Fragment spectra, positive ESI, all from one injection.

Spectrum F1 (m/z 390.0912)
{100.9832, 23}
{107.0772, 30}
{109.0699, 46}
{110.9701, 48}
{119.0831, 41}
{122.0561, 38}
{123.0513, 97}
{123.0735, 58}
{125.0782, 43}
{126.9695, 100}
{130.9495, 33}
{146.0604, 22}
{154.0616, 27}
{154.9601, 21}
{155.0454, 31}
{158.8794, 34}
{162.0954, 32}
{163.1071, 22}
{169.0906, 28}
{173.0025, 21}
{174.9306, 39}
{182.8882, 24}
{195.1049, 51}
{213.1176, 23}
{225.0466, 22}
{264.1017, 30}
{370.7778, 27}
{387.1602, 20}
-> Low-mass fragments fit 155.0454 C6H7N2O3+, 154.0616 C6H8N3O2+. Retention time: 16.7 min.

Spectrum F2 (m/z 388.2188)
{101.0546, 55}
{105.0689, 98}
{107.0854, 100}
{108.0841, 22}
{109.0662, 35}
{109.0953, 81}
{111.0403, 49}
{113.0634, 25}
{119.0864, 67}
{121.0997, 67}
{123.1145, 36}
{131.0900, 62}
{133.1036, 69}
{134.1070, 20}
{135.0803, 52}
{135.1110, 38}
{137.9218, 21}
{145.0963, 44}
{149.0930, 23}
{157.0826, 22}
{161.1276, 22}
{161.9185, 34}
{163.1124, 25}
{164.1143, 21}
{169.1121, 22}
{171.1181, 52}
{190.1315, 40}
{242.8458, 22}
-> Low-mass fragments fit 135.0803 C9H11O+, 107.0854 C8H11+. Retention time: 16.8 min.

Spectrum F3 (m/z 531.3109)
{100.0795, 45}
{107.0863, 81} [C8H11+]
{108.0066, 31}
{109.1024, 31}
{119.0851, 42} [C9H11+]
{121.0994, 57}
{126.0232, 100}
{131.0887, 30} [C7H15S+]
{147.1114, 33}
{149.1281, 81} [C6H17N2O2+]
{150.1343, 38}
{159.1148, 78}
{171.1209, 42} [C10H19S+]
{173.1242, 51}
{185.1356, 46} [C11H21S+]
{199.1462, 61}
{239.1762, 45} [C13H23N2O2+]
{241.1791, 38} [C14H25O3+]
{253.1899, 90}
{254.1872, 33}
{266.1993, 42} [C15H26N2O2+•]
{279.1759, 36}
{307.2452, 94} [C20H35S+]
{311.2053, 32} [C18H31O2S+]
{323.2399, 35} [C20H35OS+]
{325.2555, 60} [C20H37OS+]
{353.2426, 75}
{397.2608, 34} [C25H35NO3+•]
-> Ion formula probably C26H47N2O7S+. This scan alone may not settle the call. Estimated probability 0.81. Retention time: 16.8 min.

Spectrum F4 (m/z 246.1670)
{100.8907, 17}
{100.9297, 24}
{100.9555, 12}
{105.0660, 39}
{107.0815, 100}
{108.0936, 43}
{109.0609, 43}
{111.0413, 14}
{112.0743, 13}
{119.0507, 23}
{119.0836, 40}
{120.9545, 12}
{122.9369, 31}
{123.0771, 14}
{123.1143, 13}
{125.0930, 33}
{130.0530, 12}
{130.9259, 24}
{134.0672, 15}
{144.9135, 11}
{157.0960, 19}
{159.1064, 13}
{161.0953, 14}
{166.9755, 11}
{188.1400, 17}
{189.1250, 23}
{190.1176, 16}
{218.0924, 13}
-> Unassigned. Retention time: 16.7 min.

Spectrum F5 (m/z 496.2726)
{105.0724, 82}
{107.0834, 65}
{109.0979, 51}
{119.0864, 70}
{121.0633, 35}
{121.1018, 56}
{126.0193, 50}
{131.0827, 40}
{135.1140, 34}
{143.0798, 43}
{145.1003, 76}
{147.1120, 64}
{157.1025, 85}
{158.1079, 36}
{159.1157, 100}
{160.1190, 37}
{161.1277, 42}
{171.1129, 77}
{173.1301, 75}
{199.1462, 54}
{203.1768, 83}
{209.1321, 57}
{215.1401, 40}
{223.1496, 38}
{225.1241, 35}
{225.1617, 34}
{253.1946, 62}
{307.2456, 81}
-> Low-mass fragments fit 171.1129 C8H15N2O2+. Retention time: 16.9 min.

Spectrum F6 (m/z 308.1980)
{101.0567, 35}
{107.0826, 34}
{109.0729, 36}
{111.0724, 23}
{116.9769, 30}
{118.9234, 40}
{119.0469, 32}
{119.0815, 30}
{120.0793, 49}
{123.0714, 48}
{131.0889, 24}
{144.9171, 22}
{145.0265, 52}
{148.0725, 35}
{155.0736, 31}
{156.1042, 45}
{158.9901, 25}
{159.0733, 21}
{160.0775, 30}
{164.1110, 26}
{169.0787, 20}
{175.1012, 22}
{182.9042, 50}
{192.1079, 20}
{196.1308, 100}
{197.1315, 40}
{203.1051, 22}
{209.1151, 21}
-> Low-mass fragments fit 119.0815 C4H11N2O2+. Retention time: 16.7 min.

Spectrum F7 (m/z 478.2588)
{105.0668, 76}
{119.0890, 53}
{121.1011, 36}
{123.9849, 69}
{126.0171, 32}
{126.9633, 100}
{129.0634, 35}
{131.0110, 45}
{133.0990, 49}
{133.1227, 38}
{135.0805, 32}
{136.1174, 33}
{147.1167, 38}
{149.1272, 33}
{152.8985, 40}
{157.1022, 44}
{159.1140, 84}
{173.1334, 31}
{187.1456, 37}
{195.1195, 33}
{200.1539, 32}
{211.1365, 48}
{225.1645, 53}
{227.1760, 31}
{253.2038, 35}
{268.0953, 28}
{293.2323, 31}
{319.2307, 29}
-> Low-mass fragments fit 147.1167 C11H15+, 135.0805 C9H11O+, 133.1227 C7H17O2+, 121.1011 C9H13+. Retention time: 16.7 min.

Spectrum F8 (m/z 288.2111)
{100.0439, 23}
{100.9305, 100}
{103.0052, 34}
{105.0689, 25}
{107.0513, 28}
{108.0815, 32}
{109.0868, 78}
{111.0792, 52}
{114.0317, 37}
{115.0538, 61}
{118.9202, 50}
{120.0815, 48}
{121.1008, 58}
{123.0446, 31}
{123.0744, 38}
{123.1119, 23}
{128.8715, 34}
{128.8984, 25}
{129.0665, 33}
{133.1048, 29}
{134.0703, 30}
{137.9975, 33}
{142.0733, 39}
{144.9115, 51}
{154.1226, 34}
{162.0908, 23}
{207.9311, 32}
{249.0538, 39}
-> Low-mass fragments fit 154.1226 C9H16NO+. Retention time: 16.8 min.

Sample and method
Listed for the study as a whole: rat, mouse
Acquired on: 6530 QTOF/MS
Preparation in this study: Plasma samples from orally dosed animals analysed by LC-MS/MS on an Agilent 6530 QTOF.
This injection: time: 2 h; material: plasma
Project: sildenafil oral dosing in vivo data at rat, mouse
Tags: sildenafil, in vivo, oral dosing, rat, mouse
